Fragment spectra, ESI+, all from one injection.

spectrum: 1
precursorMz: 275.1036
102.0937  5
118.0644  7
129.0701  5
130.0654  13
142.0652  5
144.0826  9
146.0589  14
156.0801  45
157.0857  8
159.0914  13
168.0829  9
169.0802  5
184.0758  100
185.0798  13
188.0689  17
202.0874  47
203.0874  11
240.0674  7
By mass alone: 159.0914 C10H11N2+, 156.0801 C11H10N+, 130.0654 C9H8N+, 118.0644 C8H8N+. RT = 1.7 min

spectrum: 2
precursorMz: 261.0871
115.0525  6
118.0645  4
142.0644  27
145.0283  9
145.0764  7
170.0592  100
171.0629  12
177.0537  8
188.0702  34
[M+H]+ of C13H12N2O4; best candidate, uncertain: O=C(O)C1Cc2c([nH]c3ccccc23)C(C(=O)O)N1. RT = 1.8 min.
Candidates for C13H12N2O4 [M+H]+, with the chance of each: 59% O=C(O)C1Cc2c([nH]c3ccccc23)C(C(=O)O)N1; 41% none of these
Peak formulas, by exact mass: 118.0645 C8H8N+ (loss of C5H5NO4); 142.0644 C10H8N+ (loss of C3H5NO4); 145.0283 C9H5O2+ (loss of C4H8N2O2); 145.0764 C9H9N2+ (loss of C4H4O4); 170.0592 C11H8NO+ (loss of C2H5NO3); 177.0537 C10H9O3+ (loss of C3H4N2O); 188.0702 C11H10NO2+ (loss of C2H3NO2)

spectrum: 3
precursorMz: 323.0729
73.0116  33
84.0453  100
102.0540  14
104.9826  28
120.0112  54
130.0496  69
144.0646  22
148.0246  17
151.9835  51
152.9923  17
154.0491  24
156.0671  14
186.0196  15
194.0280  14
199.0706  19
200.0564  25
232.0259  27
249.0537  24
The ion is C11H19N2O5S2+. Likely class: Carboxylic acids and derivatives. RT = 2.5 min.
Peak formulas, by exact mass: 102.0540 C4H8NO2+; 120.0112 C3H6NO2S+; 130.0496 C5H8NO3+ (loss of C6H11NO2S2); 144.0646 C6H10NO3+ (loss of C5H9NO2S2); 151.9835 C3H6NO2S2+ (loss of C8H13NO3); 154.0491 C7H8NO3+ (loss of C4H11NO2S2); 156.0671 C10H8N2+•; 199.0706 C8H11N2O4+ (loss of C3H8OS2); 200.0564 C9H14NS2+ (loss of C2H5NO5); 249.0537 C8H13N2O5S+ (loss of C3H6S)

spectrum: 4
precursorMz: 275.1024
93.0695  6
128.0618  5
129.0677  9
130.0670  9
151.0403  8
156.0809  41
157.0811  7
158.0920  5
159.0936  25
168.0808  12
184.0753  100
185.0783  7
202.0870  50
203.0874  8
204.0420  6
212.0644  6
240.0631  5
By mass alone: 158.0920 C6H12N3O2+, 156.0809 C11H10N+, 93.0695 C7H9+. RT = 3.0 min

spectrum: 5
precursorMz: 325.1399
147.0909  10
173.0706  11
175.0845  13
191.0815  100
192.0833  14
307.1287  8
Likely Quinoxalinedione + 2Methyl +, Cc1cc2[nH]c(=O)c(=O)n(CC(O)C(O)C(O)CO)c2cc1C (C15H20N2O6, [M+H]+). RT = 3.2 min.
Candidates for C15H20N2O6 [M+H]+, with the chance of each: 79% Quinoxalinedione + 2Methyl +, Cc1cc2[nH]c(=O)c(=O)n(CC(O)C(O)C(O)CO)c2cc1C; 5% Cc1cc2[nH]c(=O)c(=O)[nH]c2c(CC(O)C(O)C(O)CO)c1C; 16% none of these
Peak formulas, by exact mass: 147.0909 C9H11N2+ (loss of C6H10O6); 173.0706 C10H9N2O+ (loss of C5H12O5); 191.0815 C10H11N2O2+ (loss of C5H10O4); 307.1287 C15H19N2O5+ (loss of H2O)

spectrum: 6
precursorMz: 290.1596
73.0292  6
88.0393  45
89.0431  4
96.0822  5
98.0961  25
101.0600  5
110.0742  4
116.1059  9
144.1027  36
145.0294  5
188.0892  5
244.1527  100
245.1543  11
The ion is C13H24NO6+. A better scan would help confirm this. RT = 3.3 min

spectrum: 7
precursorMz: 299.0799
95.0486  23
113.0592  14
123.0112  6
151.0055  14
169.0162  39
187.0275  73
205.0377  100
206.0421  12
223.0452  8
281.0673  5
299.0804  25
Probably not a sample metabolite as such: calcium adduct ion, CaC12H19O6+. RT = 3.6 min

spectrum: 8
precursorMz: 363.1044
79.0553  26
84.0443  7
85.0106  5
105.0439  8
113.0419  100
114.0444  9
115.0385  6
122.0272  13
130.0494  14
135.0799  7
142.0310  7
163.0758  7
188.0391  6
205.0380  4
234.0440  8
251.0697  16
Likely formula C14H22N2O5S2 ([M+H]+, ion C14H23N2O5S2+). Likely class: Carboxylic acids and derivatives. RT = 3.7 min.
Candidates for C14H22N2O5S2 [M+H]+, with the chance of each: 20% O=C(CCC(NCC=CC=CCS)C(=O)O)NC(CS)C(=O)O (in silico); 80% none of these
Peak formulas, by exact mass: 84.0443 C4H6NO+; 85.0106 C4H5S+; 105.0439 C6H5N2+; 113.0419 C6H9S+; 115.0385 C5H7O3+; 122.0272 C3H8NO2S+; 130.0494 C5H8NO3+; 135.0799 C9H11O+; 142.0310 C6H8NOS+; 163.0758 C10H11O2+; 251.0697 C8H15N2O5S+ (loss of C6H8S)

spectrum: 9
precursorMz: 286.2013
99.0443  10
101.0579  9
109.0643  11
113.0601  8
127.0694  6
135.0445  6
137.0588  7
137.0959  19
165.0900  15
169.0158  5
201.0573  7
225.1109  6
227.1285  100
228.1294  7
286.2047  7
The ion is C15H28NO4+. RT = 3.7 min

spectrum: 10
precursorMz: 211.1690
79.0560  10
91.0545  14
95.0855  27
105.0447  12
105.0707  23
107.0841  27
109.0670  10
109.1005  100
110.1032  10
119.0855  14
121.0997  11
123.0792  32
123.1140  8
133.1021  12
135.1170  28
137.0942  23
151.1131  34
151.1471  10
Losses from the precursor: C2H4O2 to 151.1471. By mass alone: 135.1170 C10H15+, 109.1005 C8H13+, 95.0855 C7H11+. RT = 4.6 min

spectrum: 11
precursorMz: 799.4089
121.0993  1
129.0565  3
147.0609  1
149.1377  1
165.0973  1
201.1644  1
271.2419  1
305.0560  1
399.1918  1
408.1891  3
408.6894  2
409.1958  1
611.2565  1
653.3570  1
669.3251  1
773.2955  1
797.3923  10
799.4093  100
Tentative composition C38H64NaO16+. RT = 5.0 min

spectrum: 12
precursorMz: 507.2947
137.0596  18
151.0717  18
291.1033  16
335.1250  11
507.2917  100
The ion is C26H44NaO8+. A better scan would help confirm this. RT = 5.1 min

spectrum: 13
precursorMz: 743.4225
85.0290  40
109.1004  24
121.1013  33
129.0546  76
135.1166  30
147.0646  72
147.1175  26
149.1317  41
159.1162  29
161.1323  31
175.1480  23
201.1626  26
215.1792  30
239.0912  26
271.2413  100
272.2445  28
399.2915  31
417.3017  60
Likely formula C38H62O14 ([M+H]+, ion C38H63O14+). Likely class: Prenol lipids. RT = 5.6 min.
Peak formulas, by exact mass: 85.0290 C4H5O2+; 109.1004 C8H13+; 121.1013 C9H13+; 129.0546 C6H9O3+; 135.1166 C10H15+; 147.0646 C6H11O4+; 147.1175 C11H15+; 149.1317 C11H17+; 159.1162 C12H15+; 161.1323 C12H17+; 175.1480 C13H19+; 201.1626 C15H21+; 215.1792 C16H23+; 239.0912 C12H15O5+; 271.2413 C20H31+

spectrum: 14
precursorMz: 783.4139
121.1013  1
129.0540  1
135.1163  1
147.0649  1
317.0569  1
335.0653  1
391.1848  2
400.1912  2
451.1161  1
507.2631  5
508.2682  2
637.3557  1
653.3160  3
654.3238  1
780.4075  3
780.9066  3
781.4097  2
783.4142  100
The ion is C38H64NaO15+. Another ion of the same compound would help confirm this. RT = 5.7 min

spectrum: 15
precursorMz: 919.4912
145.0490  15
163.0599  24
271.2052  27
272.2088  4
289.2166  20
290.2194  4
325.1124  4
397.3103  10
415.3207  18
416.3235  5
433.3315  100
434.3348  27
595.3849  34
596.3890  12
[M+H]+ of C45H74O19; a weak lead is CC1CCC2(OC1)OC1CC3C4CCC5CC(OC6OC(CO)C(OC7OC(CO)C(O)C(O)C7O)C(O)C6OC6OC(CO)C(O)C(O)C6O)C(O)CC5(C)C4CCC3(C)C1C2C or something close to it. Likely class: Steroids and steroid derivatives. RT = 5.9 min.
Candidates for C45H74O19 [M+H]+, with the chance of each: 4% CC1=C(CCC(C)COC2OC(CO)C(O)C(O)C2O)OC2CC3C4CCC5CC(OC6OC(CO)C(O)C(O)C6OC6OC(CO)C(O)C(O)C6O)C(O)CC5(C)C4CCC3(C)C12; 4% CC1CCC2(OC1)OC1CC3C4CCC5CC(OC6OC(CO)C(O)C(OC7OC(CO)C(O)C(O)C7OC7OC(CO)C(O)C(O)C7O)C6O)C(O)CC5(C)C4CCC3(C)C1C2C; 3% CC1CCC2(OC1)OC1CC3C4CCC5CC(OC6OC(CO)C(OC7OC(CO)C(O)C(O)C7O)C(O)C6OC6OC(CO)C(O)C(O)C6O)C(O)CC5(C)C4CCC3(C)C1C2C; 89% none of these
Peak formulas, by exact mass: 145.0490 C6H9O4+; 163.0599 C6H11O5+; 271.2052 C19H27O+; 289.2166 C19H29O2+; 325.1124 C12H21O10+; 397.3103 C27H41O2+; 415.3207 C27H43O3+; 433.3315 C27H45O4+; 595.3849 C33H55O9+

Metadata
Source given for the study: food fermentation metagenome
MS platform: maXis
Preparation in this study: Standard ethanol extraction; C18 reversed-phase UHPLC, Bruker maXis Impact, positive polarity data-dependent LC-MS/MS.
Sample: extract: ethanol; food description: 8 Sriracha; material: Hot_pepper_sauce; method: maXis Impact, C18 RP-UHPLC, positive mode LC-MS/MS
Data set: GFOP - Food - Plate4 fermented
Repository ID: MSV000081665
